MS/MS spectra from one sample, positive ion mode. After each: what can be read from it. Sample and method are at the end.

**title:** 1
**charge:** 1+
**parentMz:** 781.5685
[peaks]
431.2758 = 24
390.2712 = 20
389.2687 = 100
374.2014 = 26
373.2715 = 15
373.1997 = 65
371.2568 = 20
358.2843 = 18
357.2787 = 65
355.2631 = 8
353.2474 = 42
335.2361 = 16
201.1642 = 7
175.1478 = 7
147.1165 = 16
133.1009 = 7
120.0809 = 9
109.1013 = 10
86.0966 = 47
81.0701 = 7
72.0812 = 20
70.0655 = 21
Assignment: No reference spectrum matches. No confident formula. Small ions: 147.1165 C11H15+, 133.1009 C10H13+, 109.1013 C8H13+, 86.0966 C5H12N+, 81.0701 C6H9+, 72.0812 C4H10N+, 70.0655 C4H8N+. Possible markers: 86.0966 (leucine or isoleucine immonium), 70.0655 (proline immonium). It comes off at 4.3 min.

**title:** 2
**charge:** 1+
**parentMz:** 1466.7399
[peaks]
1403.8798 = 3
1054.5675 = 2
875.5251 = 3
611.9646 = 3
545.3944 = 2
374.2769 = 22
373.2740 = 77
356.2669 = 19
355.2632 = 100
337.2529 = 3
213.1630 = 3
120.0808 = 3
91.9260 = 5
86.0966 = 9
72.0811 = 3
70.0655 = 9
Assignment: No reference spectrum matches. No confident formula. Small ions: 86.0966 C5H12N+, 70.0655 C4H8N+. It comes off at 3.7 min.

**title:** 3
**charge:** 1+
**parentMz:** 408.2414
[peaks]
373.2737 = 23
359.1896 = 46 [C18H31O5S+ (loss of CH7NO)]
355.2638 = 28
277.2162 = 40 [C18H29O2+]
259.2054 = 23 [C18H27O+]
161.1326 = 28 [C12H17+]
149.1327 = 27 [C11H17+]
147.1168 = 30 [C11H15+]
135.1168 = 32 [C10H15+]
133.1012 = 30 [C10H13+]
131.1179 = 62
121.1013 = 35 [C9H13+]
119.0855 = 27 [C9H11+]
114.0914 = 100
109.1013 = 56 [C8H13+]
107.0856 = 31 [C8H11+]
95.0856 = 67 [C7H11+]
93.0699 = 35 [C7H9+]
81.0701 = 57 [C6H9+]
72.0811 = 23
69.0702 = 28 [C5H9+]
67.0546 = 41 [C5H7+]
Assignment: Tentative composition C19H38NO6S+. Confidence 0.79. It comes off at 4.6 min.

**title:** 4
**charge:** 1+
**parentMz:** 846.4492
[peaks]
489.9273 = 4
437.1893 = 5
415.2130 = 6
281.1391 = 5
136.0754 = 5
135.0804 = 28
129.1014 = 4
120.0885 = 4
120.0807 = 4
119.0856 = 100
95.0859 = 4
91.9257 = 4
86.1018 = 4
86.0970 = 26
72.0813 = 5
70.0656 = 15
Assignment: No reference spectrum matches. No confident formula. Small ions: 119.0856 C9H11+, 86.0970 C5H12N+, 72.0813 C4H10N+, 70.0656 C4H8N+. Possible markers: 86.0970 (leucine or isoleucine immonium). It comes off at 4.9 min.

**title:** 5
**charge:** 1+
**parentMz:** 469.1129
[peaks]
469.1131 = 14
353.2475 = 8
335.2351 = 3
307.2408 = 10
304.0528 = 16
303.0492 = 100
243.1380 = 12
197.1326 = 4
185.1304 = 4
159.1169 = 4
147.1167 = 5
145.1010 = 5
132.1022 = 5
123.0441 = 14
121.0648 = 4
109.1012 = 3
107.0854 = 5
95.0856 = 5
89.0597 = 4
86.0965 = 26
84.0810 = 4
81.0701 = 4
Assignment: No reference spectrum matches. No confident formula. Small ions: 132.1022 C6H14NO2+, 107.0854 C8H11+, 86.0965 C5H12N+. Possible markers: 86.0965 (leucine or isoleucine immonium). It comes off at 3.5 min.

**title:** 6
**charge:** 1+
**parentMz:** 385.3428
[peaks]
385.3438 = 23 [C22H45N2O3+ (precursor)]
322.3106 = 9 [C21H40NO+ (loss of CH5NO2)]
275.1999 = 5
255.1746 = 8
185.0961 = 7
159.1170 = 5 [C12H15+]
147.1139 = 7
135.1166 = 6 [C10H15+]
133.1013 = 6 [C10H13+]
130.0864 = 10 [C6H12NO2+]
126.0220 = 10
123.1170 = 6 [C9H15+]
121.1013 = 9 [C9H13+]
109.1012 = 8 [C8H13+]
107.0855 = 7 [C8H11+]
95.0856 = 10 [C7H11+]
93.0701 = 6 [C7H9+]
85.0842 = 5
84.0809 = 100 [C5H10N+]
81.0701 = 10 [C6H9+]
79.0544 = 5 [C6H7+]
60.0449 = 6 [C2H6NO+]
Assignment: [M+H]+ of C22H44N2O3; a weak lead is Lys-C16:0, CCCCCCCCCCCCCCCC(=O)NC(CCCCN)C(=O)O or something close to it. Likely class: Carboxylic acids and derivatives. Confidence 0.58. It comes off at 5.1 min.
Possible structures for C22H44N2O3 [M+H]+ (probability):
- 0.15 2-amino-6-(hexadecanoylamino)hexanoic acid, CCCCCCCCCCCCCCCC(=O)NCCCCC(N)C(=O)O
- 0.08 Lys-C16:0, CCCCCCCCCCCCCCCC(=O)NC(CCCCN)C(=O)O
- 0.77 not listed

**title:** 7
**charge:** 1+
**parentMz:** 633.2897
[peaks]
601.2664 = 24 [C33H37N4O7+ (loss of CH4O)]
511.2275 = 14
510.2232 = 44 [C27H32N3O7+]
478.1969 = 24 [C26H28N3O6+]
460.1865 = 38 [C26H26N3O5+]
371.1603 = 48 [C20H23N2O5+]
370.1499 = 14
369.1447 = 44 [C20H21N2O5+]
340.1383 = 20
339.1339 = 100 [C19H19N2O4+]
338.1243 = 55 [C16H20NO7+]
337.1181 = 88 [C19H17N2O4+]
310.1297 = 21 [C15H20NO6+]
309.1228 = 21 [C18H17N2O3+]
297.1229 = 42 [C17H17N2O3+]
279.1121 = 18 [C17H15N2O2+]
176.0708 = 18 [C10H10NO2+]
140.0705 = 25 [C7H10NO2+ (piece *C1NC(=O)C(C)=C1CCO)]
120.0808 = 20
86.0965 = 57 [C5H12N+]
72.0811 = 18 [C4H10N+]
70.0655 = 18 [C4H8N+]
Assignment: [M+H]+ of C34H40N4O8, probably C=CC1=C(C)C(Cc2[nH]c(C3c4[nH]c(CC5NC(=O)C(C)=C5CCO)c(C)c4C(=O)C3C(=O)OC)c(CCC(=O)O)c2C)NC1=O. Confidence 0.71. It comes off at 3.4 min.
Possible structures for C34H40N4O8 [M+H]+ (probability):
- 0.71 C=CC1=C(C)C(Cc2[nH]c(C3c4[nH]c(CC5NC(=O)C(C)=C5CCO)c(C)c4C(=O)C3C(=O)OC)c(CCC(=O)O)c2C)NC1=O
- 0.29 not listed

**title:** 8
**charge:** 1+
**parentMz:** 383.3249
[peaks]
383.3282 = 19 [C22H43N2O3+ (precursor)]
366.3224 = 10
365.3166 = 40 [C22H41N2O2+ (loss of H2O)]
348.2899 = 18 [C22H38NO2+ (loss of H2O + NH3)]
330.2789 = 8 [C22H36NO+ (loss of 2 H2O + NH3)]
294.2422 = 6 [C18H32NO2+ (loss of C4H11NO)]
268.2017 = 13
257.1896 = 9
249.2211 = 10 [C17H29O+]
231.2109 = 10
133.1011 = 7 [C10H13+]
119.0856 = 8 [C9H11+]
107.0855 = 6 [C8H11+]
106.0652 = 9 [C7H8N+]
98.0600 = 11 [C5H8NO+]
95.0856 = 7 [C7H11+]
93.0700 = 6 [C7H9+]
89.1074 = 63 [C4H13N2+]
84.0809 = 7 [C5H10N+]
81.0701 = 8 [C6H9+]
72.0811 = 100 [C4H10N+]
69.0703 = 6 [C5H9+]
Assignment: A weak lead: FA 18:2;O2 amide of putrescine, C22H42N2O3, [M+H]+. Confidence 0.65. It comes off at 3.8 min.

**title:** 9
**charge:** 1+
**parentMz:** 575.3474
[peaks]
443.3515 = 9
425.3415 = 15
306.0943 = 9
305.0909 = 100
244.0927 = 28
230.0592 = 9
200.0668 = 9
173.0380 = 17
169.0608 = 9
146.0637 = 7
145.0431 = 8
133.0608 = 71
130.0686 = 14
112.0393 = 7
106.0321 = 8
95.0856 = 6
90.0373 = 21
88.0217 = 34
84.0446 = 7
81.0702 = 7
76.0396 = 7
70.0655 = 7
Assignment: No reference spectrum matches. No confident formula. Small ions: 169.0608 C7H9N2O3+, 112.0393 C5H6NO2+, 95.0856 C7H11+, 84.0446 C4H6NO+, 81.0702 C6H9+, 76.0396 C2H6NO2+, 70.0655 C4H8N+. It comes off at 4.9 min.

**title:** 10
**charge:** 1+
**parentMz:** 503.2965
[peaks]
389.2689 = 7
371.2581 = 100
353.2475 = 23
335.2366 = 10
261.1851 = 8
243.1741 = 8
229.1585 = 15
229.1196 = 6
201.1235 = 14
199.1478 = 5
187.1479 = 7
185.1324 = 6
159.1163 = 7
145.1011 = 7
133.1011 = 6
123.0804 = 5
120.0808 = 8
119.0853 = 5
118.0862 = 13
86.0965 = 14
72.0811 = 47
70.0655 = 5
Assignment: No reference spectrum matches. No confident formula. Small ions: 159.1163 C12H15+, 145.1011 C11H13+, 133.1011 C10H13+, 119.0853 C9H11+, 118.0862 C5H12NO2+, 86.0965 C5H12N+, 72.0811 C4H10N+, 70.0655 C4H8N+. It comes off at 3.6 min.

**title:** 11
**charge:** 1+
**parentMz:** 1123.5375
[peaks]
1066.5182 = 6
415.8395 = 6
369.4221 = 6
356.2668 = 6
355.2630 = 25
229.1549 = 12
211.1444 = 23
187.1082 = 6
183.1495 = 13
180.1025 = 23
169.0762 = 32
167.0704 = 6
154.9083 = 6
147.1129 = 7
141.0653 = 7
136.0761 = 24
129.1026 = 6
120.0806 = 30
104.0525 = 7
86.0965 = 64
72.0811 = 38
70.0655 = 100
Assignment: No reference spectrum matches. No confident formula. Small ions: 147.1129 C6H15N2O2+, 141.0653 C6H9N2O2+, 136.0761 C8H10NO+, 86.0965 C5H12N+, 72.0811 C4H10N+, 70.0655 C4H8N+. Possible markers: 136.0761 (tyrosine immonium), 86.0965 (leucine or isoleucine immonium), 70.0655 (proline immonium). It comes off at 3.7 min.

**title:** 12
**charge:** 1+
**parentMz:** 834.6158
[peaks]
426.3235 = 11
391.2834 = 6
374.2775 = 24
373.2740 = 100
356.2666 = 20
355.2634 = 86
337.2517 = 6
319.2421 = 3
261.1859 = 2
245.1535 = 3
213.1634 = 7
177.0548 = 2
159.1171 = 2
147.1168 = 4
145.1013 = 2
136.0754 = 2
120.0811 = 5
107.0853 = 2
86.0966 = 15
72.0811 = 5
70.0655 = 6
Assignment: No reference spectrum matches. No confident formula. Small ions: 86.0966 C5H12N+, 70.0655 C4H8N+. It comes off at 4.3 min.

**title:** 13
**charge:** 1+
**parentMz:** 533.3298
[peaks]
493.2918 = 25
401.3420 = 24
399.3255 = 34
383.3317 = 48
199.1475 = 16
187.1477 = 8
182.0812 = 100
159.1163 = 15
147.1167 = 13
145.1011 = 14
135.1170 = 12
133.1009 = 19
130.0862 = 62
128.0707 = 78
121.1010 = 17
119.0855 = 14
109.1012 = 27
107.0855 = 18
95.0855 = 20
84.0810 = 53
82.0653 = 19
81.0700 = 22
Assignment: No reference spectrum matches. No confident formula. Small ions: 159.1163 C12H15+, 147.1167 C11H15+, 145.1011 C11H13+, 135.1170 C10H15+, 133.1009 C10H13+, 121.1010 C9H13+, 119.0855 C9H11+, 109.1012 C8H13+, 107.0855 C8H11+, 95.0855 C7H11+, 84.0810 C5H10N+, 82.0653 C5H8N+, 81.0700 C6H9+. Possible markers: 84.0810 (lysine or pipecolate immonium). It comes off at 4.5 min.

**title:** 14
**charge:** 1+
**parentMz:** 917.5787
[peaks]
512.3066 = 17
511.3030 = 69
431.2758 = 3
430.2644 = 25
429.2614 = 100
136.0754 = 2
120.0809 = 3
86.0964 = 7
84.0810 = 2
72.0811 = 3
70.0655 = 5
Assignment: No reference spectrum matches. No confident formula. Small ions: 86.0964 C5H12N+, 70.0655 C4H8N+. It comes off at 4.0 min.

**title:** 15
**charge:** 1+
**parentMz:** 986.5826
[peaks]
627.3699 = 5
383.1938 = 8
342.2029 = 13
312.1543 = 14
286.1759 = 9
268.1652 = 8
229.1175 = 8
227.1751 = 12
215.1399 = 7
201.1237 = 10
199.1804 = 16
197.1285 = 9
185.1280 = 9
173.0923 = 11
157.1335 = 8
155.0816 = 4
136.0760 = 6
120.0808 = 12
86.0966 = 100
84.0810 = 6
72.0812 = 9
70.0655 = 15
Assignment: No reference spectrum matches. No confident formula. Small ions: 136.0760 C8H10NO+, 86.0966 C5H12N+, 84.0810 C5H10N+, 72.0812 C4H10N+, 70.0655 C4H8N+. Possible markers: 86.0966 (leucine or isoleucine immonium). It comes off at 3.5 min.

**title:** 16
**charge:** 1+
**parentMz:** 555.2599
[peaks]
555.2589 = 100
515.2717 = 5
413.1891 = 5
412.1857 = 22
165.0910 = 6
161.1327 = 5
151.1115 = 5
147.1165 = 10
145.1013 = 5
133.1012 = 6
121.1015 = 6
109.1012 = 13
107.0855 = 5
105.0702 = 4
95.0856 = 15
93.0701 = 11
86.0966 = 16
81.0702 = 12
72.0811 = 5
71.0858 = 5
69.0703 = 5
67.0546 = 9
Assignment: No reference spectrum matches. No confident formula. Small ions: 161.1327 C12H17+, 147.1165 C11H15+, 145.1013 C11H13+, 133.1012 C10H13+, 121.1015 C9H13+, 109.1012 C8H13+, 107.0855 C8H11+, 105.0702 C8H9+, 95.0856 C7H11+, 93.0701 C7H9+, 86.0966 C5H12N+, 81.0702 C6H9+, 72.0811 C4H10N+, 71.0858 C5H11+, 69.0703 C5H9+, 67.0546 C5H7+. Possible markers: 86.0966 (leucine or isoleucine immonium). It comes off at 4.9 min.

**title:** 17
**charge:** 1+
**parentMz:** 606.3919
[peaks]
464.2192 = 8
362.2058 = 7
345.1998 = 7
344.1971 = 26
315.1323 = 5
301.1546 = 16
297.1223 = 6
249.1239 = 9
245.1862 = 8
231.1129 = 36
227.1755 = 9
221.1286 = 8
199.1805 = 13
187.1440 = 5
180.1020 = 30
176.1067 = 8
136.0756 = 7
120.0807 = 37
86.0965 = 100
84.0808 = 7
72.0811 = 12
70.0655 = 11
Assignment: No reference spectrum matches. No confident formula. Small ions: 86.0965 C5H12N+, 84.0808 C5H10N+, 72.0811 C4H10N+, 70.0655 C4H8N+. Possible markers: 86.0965 (leucine or isoleucine immonium). It comes off at 3.4 min.

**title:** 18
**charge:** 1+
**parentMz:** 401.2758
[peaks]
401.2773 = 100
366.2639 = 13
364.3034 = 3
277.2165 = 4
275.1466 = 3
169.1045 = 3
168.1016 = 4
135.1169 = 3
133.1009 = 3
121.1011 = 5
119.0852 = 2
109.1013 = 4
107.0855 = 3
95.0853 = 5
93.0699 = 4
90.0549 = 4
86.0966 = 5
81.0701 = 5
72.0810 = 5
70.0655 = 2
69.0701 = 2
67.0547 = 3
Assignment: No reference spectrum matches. Formula candidates: C19H37N4O5+ 0.78. If right, neutral C19H36N4O5, [M+H]+. Assuming C19H37N4O5+: fragments: 168.1016 C9H14NO2+, 135.1169 C10H15+, 133.1009 C10H13+, 121.1011 C9H13+, 119.0852 C9H11+, 109.1013 C8H13+, 107.0855 C8H11+, 95.0853 C7H11+, 93.0699 C7H9+, 90.0549 C3H8NO2+, 86.0966 C5H12N+, 81.0701 C6H9+, 72.0810 C4H10N+, 70.0655 C4H8N+, 69.0701 C5H9+, 67.0547 C5H7+. It comes off at 3.9 min.

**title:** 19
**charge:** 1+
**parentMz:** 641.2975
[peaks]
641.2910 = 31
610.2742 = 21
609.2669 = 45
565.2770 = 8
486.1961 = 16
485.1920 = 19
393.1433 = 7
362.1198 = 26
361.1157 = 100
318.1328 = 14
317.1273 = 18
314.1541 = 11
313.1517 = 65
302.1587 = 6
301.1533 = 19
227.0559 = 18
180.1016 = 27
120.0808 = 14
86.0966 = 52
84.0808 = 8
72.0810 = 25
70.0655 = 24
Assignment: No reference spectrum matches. No confident formula. Small ions: 86.0966 C5H12N+, 84.0808 C5H10N+, 72.0810 C4H10N+, 70.0655 C4H8N+. Possible markers: 86.0966 (leucine or isoleucine immonium), 70.0655 (proline immonium). It comes off at 4.0 min.

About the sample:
Organism: Mus musculus
Mass spectrometer: Q Exactive
Preparation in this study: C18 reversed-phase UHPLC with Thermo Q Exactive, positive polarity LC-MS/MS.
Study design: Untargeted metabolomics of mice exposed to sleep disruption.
Strain: C57BL/6N
Treatment: sleep disruption (group not specified)
Method: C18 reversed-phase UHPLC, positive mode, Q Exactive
Data set: ONR MouseStudy
